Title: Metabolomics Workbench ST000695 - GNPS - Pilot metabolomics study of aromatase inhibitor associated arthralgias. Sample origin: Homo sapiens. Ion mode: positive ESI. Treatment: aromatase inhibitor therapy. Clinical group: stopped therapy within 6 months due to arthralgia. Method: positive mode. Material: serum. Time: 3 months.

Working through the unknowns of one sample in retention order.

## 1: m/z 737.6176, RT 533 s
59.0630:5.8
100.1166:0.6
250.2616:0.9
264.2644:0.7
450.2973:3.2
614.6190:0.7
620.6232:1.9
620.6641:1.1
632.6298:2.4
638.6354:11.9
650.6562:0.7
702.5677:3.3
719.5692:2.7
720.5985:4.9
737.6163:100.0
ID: Mass differences fit NH3 to 720.5985. Tentative composition C47H81N2O4+. This ion alone may not settle the call.

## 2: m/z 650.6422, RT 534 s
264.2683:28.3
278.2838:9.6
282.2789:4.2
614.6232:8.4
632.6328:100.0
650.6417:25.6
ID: Mass differences fit H2O to 632.6328. Main product ions: 632.6328 C42H82NO2+, 614.6232 C42H80NO+, 282.2789 C18H36NO+, 278.2838 C19H36N+, 264.2683 C18H34N+. A weak lead: Cer 42:1;O2, C42H83NO3, [M+H]+.

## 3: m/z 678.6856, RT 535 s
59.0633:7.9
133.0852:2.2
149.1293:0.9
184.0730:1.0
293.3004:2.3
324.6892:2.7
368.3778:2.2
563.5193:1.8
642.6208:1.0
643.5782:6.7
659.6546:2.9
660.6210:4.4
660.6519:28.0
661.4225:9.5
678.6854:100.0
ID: Likely inorganic or metal-containing ion. A better scan would help confirm this.

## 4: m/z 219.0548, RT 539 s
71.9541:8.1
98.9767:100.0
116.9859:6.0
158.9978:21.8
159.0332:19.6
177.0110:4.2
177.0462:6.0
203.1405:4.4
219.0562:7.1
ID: Likely metal adduct ion.

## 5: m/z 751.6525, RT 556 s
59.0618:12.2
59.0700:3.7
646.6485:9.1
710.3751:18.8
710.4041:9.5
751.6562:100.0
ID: Composition C45H87N2O6+; not identified further. This ion alone may not settle the call.

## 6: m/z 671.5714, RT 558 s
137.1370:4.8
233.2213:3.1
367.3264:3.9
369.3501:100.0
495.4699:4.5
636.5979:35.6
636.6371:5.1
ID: A weak lead: CE 18:2, C45H76O2, [M+Na]+.

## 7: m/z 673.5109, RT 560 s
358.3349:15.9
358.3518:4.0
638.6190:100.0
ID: Likely inorganic or metal-containing ion. A better scan would help confirm this.

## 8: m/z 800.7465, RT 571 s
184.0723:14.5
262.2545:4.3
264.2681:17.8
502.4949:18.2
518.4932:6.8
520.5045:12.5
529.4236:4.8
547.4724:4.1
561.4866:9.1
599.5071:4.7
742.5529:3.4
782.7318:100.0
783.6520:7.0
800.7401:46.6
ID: Tentative composition C52H98NO4+. A better scan would help confirm this.
